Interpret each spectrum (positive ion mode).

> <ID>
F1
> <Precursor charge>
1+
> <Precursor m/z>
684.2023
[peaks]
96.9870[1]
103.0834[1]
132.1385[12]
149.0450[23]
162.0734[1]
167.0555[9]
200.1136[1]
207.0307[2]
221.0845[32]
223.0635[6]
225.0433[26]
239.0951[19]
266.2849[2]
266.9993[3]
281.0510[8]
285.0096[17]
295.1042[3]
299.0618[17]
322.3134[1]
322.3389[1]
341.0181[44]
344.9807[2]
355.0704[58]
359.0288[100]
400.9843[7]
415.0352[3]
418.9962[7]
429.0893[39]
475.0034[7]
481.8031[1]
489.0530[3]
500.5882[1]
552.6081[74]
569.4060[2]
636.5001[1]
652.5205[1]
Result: Likely siloxane background ion. Eluted at 5096 s.

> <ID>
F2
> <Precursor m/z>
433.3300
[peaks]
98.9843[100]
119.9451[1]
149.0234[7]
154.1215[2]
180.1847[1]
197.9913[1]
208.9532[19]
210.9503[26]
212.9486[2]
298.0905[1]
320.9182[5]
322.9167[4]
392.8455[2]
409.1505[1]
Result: Best ion formula, uncertain: C27H45O4+. A better scan would help confirm this. Much of the strong signal is not assigned to this ion. Eluted at 5124 s.

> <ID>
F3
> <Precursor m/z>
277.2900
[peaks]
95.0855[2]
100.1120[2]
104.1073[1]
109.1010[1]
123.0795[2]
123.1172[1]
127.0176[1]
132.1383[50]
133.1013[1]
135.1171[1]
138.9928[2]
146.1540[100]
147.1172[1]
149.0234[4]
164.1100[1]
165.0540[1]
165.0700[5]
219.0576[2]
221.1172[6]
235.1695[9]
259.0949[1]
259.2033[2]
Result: Unknown. Eluted at 5119 s.

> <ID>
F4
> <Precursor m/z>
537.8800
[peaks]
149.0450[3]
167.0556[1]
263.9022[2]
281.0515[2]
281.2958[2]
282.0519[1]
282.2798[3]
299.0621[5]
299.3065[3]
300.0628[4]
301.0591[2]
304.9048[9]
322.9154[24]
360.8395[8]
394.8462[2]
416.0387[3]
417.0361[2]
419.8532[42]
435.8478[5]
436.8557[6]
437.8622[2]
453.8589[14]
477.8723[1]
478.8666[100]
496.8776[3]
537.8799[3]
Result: Likely inorganic or metal-containing ion. Eluted at 5218 s.

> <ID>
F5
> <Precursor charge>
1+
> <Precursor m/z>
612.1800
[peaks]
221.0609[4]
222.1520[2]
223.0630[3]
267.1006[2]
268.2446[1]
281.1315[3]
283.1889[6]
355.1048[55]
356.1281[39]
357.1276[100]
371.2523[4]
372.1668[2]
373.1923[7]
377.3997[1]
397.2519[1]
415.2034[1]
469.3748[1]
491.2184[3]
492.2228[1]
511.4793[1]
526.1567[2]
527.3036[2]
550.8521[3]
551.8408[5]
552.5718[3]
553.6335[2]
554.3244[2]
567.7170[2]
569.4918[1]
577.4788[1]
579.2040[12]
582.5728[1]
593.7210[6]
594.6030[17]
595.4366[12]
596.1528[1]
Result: Likely siloxane background ion. A better scan would help confirm this. Eluted at 5243 s.

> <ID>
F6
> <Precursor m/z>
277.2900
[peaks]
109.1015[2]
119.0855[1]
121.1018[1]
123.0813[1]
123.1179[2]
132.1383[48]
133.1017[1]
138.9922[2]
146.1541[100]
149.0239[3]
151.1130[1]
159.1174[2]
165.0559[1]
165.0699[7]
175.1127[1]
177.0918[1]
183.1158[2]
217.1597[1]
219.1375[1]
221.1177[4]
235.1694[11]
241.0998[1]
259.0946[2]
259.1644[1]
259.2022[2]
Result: No annotation. Eluted at 5051 s.

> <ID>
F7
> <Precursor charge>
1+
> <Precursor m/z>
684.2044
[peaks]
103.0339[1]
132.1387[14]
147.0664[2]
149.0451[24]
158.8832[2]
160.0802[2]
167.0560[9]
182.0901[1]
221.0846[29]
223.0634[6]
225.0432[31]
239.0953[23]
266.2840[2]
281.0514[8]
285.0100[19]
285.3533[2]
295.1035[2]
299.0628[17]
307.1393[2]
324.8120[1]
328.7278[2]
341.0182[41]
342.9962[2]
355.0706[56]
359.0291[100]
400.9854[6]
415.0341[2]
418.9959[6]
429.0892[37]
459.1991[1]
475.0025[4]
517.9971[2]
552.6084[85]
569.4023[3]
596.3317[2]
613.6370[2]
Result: Likely siloxane background ion. Eluted at 5164 s.

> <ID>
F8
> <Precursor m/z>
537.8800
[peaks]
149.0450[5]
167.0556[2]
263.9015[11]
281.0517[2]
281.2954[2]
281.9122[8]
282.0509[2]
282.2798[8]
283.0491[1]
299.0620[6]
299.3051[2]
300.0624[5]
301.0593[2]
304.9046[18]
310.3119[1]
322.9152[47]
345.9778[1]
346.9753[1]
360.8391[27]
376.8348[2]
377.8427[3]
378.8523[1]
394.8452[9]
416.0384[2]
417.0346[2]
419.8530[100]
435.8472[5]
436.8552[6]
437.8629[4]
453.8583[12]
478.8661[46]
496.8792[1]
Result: Likely inorganic or metal-containing ion. Eluted at 5088 s.

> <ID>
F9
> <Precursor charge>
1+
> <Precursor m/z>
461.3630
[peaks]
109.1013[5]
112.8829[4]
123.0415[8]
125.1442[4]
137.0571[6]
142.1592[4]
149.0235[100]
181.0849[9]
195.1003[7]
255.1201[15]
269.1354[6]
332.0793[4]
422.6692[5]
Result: Best ion formula, uncertain: C29H49O4+. The call may need more than this one scan. Eluted at 5065 s.
Peak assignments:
  109.1013 = C8H13+
  149.0235 = C8H5O3+

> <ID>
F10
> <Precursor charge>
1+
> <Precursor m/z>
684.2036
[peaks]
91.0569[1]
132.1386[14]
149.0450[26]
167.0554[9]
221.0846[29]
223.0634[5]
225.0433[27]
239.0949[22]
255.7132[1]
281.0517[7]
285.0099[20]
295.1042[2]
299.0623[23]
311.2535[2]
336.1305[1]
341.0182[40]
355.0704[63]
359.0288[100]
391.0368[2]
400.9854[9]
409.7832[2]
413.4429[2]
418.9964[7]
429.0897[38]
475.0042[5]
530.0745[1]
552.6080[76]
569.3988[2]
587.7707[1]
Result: Likely siloxane background ion. Eluted at 5233 s.

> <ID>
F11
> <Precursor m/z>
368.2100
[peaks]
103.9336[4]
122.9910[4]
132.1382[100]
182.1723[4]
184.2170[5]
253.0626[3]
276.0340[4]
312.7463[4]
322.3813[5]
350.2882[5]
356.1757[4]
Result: Small ions: 132.1382 C7H18NO+. Tentative formulas, best first: C16H34NO6S+ 0.09. Eluted at 5208 s.

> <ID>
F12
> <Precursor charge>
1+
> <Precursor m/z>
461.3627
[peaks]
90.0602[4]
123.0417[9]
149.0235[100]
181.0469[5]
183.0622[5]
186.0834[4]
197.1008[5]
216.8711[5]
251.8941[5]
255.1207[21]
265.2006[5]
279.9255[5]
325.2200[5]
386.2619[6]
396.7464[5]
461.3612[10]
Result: Ion C29H49O4+, likely [M+H]+ of C29H48O4; structure open. Eluted at 5132 s.
Peak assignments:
  149.0235 = C8H5O3+
  461.3612 = C29H49O4+ precursor
Possible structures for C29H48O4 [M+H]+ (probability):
  1-O-decyl 2-O-undecyl benzene-1,2-dicarboxylate, CCCCCCCCCCCOC(=O)c1ccccc1C(=O)OCCCCCCCCCC: 20%
  2-henicosoxycarbonylbenzoic acid, CCCCCCCCCCCCCCCCCCCCCOC(=O)c1ccccc1C(=O)O: 7%
  something else: 73%

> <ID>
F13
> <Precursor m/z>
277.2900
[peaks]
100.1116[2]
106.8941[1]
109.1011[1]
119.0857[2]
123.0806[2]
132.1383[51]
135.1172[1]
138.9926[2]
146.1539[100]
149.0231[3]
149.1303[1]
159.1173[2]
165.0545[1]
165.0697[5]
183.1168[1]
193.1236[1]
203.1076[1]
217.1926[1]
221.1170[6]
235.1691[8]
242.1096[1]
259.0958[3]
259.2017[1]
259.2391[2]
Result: No confident match or formula. Eluted at 5187 s.

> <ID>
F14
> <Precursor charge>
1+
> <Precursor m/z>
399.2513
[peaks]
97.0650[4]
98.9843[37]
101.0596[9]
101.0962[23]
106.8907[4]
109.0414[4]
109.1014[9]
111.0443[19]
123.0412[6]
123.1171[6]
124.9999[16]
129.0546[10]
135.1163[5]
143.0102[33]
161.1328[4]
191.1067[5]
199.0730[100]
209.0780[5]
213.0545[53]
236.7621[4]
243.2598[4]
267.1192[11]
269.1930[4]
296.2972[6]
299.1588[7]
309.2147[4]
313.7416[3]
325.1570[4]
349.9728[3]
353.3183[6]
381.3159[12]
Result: [M+H]+ of C18H39O7P; probably Tri(butoxyethyl)phosphate, CCCCOCCOP(=O)(OCCOCCCC)OCCOCCCC or a near isomer. Class: Organic phosphoric acids and derivatives. Eluted at 5104 s.
Peak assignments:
  98.9843 = H4O4P+
  101.0596 = C5H9O2+
  101.0962 = C6H13O+
  109.1014 = C8H13+
  111.0443 = C6H7O2+
  123.1171 = C9H15+
  124.9999 = C2H6O4P+
  129.0546 = C6H9O3+
  135.1163 = C10H15+
  143.0102 = C2H8O5P+
  191.1067 = C12H15O2+
  199.0730 = C6H16O5P+
Possible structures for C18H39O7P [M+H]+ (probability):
  Tri(butoxyethyl)phosphate, CCCCOCCOP(=O)(OCCOCCCC)OCCOCCCC: 40%
  something else: 60%

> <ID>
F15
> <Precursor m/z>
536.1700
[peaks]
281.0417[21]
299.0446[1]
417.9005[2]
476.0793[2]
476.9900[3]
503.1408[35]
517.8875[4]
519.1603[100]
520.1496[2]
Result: Likely siloxane background ion. A better scan would help confirm this. Eluted at 5222 s.

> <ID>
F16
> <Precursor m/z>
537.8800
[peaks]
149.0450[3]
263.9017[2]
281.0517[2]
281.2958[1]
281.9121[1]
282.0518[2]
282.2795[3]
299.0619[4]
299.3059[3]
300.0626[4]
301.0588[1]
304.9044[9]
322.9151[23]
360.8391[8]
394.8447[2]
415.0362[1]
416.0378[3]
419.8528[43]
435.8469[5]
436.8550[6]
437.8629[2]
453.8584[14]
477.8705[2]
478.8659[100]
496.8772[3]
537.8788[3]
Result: Likely inorganic or metal-containing ion. Eluted at 5150 s.

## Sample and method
Source: Homo sapiens
MS platform: LTQ Orbitrap Velos
Treatment: icMERS-CoV infection
Material: primary human airway epithelial cells
Time: 12 h
Extract: MPLEx chloroform/methanol, lipid phase
Method: lipidomics, positive mode, LC-MS/MS, LTQ Orbitrap Velos
Study: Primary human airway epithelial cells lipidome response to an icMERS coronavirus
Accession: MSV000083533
